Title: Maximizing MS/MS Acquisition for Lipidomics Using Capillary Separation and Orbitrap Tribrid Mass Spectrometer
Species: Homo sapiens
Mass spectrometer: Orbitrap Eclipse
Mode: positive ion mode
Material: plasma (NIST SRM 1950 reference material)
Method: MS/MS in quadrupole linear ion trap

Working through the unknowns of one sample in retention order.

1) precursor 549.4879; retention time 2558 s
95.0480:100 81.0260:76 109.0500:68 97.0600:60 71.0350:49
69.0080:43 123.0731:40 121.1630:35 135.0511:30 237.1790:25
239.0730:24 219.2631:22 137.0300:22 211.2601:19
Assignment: No confident match or formula.

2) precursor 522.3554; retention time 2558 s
184.0970:100[C9H14NO3+] 104.1010:71 504.2831:9 258.2080:5 300.9890:4
Assignment: Ion formula C26H53NO7P+; adduct and structure open. This scan alone may not settle the call.

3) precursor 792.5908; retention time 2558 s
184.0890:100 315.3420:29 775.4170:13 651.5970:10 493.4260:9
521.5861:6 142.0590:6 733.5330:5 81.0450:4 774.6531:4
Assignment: A weak lead: PC 38:4, C46H84NO8P, [M+H-H2O]+.

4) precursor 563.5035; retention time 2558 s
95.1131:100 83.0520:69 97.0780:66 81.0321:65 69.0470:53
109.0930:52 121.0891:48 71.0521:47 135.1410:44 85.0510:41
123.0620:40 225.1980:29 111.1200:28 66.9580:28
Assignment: Best ion formula, uncertain: C36H67O4+. This scan alone may not settle the call.

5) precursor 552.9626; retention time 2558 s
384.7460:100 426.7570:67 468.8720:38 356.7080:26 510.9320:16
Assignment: Reads as inorganic or metal-containing ion.

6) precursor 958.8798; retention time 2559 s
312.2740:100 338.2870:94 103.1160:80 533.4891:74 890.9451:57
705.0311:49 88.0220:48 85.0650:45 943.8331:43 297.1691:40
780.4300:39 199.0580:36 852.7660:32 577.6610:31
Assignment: Best ion formula, uncertain: C61H116NO6+. Some main peaks are unassigned, so the spectrum may be mixed.

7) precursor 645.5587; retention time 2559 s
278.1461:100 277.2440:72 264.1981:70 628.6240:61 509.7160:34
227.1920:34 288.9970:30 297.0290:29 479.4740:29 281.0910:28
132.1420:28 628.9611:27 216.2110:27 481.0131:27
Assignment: Best ion formula, uncertain: C43H74NaO2+. Another ion of the same compound would help confirm this. Some main peaks are unassigned, so the spectrum may be mixed.

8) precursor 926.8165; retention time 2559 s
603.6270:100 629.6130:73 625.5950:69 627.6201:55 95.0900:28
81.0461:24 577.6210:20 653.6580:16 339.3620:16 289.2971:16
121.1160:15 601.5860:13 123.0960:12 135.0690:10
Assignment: Ion formula C59H108NO6+; adduct and structure open.

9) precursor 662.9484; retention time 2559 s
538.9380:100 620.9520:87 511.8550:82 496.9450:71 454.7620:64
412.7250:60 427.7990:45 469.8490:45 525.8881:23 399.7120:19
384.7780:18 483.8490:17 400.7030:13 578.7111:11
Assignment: Reads as inorganic or metal-containing ion.

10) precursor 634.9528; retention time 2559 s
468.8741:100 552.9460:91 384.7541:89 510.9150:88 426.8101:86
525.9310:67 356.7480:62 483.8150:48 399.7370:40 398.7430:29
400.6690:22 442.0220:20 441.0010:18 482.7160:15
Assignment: Reads as inorganic or metal-containing ion.

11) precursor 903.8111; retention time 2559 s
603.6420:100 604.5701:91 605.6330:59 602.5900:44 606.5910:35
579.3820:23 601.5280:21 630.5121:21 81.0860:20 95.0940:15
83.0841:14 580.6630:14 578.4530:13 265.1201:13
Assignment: Best ion formula, uncertain: C56H107N2O6+. Another ion of the same compound would help confirm this.

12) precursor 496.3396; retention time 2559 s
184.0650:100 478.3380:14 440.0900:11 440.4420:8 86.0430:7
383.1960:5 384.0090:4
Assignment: Best ion formula, uncertain: C24H51NO7P+.

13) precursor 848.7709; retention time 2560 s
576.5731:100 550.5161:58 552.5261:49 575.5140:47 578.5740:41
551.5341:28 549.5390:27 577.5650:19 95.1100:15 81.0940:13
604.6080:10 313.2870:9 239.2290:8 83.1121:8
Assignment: Best ion formula, uncertain: C53H102NO6+.

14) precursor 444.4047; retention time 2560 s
203.1270:100[C10H19O4+] 185.0800:30 139.1310:16 71.0431:12 56.9991:6
121.0520:6
Assignment: Ion C26H54NO4+, likely [M+NH4]+ of C26H50O4; structure open. Class: Fatty Acyls. This scan alone may not settle the call.
Candidates for C26H50O4 [M+NH4]+, with the chance of each: 20% bis (2ethylhexyl) sebacate, CCCCC(CC)COC(=O)CCCCCCCCC(=O)OCC(CC)CCCC | 8% Dioctyl sebacate, CCCCCCCCOC(=O)CCCCCCCCC(=O)OCCCCCCCC | 72% not listed

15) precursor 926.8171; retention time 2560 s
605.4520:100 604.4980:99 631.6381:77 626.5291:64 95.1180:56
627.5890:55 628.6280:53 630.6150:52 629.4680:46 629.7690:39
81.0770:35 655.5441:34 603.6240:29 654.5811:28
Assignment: Ion formula C59H108NO6+; adduct and structure open.

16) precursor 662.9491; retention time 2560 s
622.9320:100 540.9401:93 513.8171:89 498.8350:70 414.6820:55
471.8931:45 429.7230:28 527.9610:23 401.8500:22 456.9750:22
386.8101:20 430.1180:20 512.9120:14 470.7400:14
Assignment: Reads as inorganic or metal-containing ion.

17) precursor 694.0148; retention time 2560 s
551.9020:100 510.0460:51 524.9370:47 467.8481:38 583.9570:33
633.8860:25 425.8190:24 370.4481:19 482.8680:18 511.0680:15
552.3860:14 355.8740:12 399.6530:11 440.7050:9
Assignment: Reads as inorganic or metal-containing ion.

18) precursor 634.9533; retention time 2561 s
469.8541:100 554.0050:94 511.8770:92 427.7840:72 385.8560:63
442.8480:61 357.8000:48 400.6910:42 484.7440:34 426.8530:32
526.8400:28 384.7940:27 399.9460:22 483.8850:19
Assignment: Reads as inorganic or metal-containing ion.

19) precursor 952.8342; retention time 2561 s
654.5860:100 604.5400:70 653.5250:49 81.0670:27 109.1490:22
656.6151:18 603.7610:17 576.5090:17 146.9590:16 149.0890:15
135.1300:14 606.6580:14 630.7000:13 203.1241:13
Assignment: Best ion formula, uncertain: C61H110NO6+.

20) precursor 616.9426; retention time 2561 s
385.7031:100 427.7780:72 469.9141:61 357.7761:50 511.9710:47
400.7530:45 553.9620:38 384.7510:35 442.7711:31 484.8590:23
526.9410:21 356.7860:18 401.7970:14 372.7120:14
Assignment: Reads as inorganic or metal-containing ion.

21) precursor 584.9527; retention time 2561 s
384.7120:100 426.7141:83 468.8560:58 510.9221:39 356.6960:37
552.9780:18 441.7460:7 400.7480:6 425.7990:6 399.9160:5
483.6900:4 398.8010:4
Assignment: Reads as inorganic or metal-containing ion.

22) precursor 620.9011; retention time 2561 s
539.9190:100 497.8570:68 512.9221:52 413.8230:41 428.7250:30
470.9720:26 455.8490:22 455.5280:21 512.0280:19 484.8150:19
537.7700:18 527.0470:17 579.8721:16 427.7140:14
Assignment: Reads as inorganic or metal-containing ion.

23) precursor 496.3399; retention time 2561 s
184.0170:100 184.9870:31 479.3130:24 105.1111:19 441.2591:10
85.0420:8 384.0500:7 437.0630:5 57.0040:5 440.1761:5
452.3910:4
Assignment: Best ion formula, uncertain: C24H51NO7P+. This scan alone may not settle the call.

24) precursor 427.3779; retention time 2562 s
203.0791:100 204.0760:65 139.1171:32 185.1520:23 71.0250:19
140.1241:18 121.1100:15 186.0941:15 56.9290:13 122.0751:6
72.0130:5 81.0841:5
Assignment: Ion formula C26H51O4+; adduct and structure open. This scan alone may not settle the call. Some main peaks are unassigned, so the spectrum may be mixed.

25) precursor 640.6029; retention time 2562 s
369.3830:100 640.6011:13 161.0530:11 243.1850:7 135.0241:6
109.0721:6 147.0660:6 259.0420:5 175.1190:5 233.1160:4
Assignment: Best ion formula, uncertain: C43H78NO2+. This scan alone may not settle the call. Some main peaks are unassigned, so the spectrum may be mixed.

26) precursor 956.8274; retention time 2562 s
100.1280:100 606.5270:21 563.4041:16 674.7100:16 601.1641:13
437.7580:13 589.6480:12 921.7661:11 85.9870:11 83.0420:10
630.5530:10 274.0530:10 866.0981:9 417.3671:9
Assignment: Best ion formula, uncertain: C60H110NO7+.

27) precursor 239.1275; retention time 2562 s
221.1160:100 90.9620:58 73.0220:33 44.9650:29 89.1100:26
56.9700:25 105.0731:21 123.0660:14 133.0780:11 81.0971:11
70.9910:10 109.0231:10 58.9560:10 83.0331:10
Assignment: Best ion formula, uncertain: C13H19O4+.

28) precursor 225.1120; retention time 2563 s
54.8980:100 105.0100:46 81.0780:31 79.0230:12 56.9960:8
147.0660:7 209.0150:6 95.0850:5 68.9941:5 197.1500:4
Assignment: Ion formula C12H17O4+; adduct and structure open. This scan alone may not settle the call.

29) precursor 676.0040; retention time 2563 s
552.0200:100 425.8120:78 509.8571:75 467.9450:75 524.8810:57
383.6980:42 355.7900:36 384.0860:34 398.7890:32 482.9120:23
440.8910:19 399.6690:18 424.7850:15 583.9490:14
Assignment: Reads as inorganic or metal-containing ion.
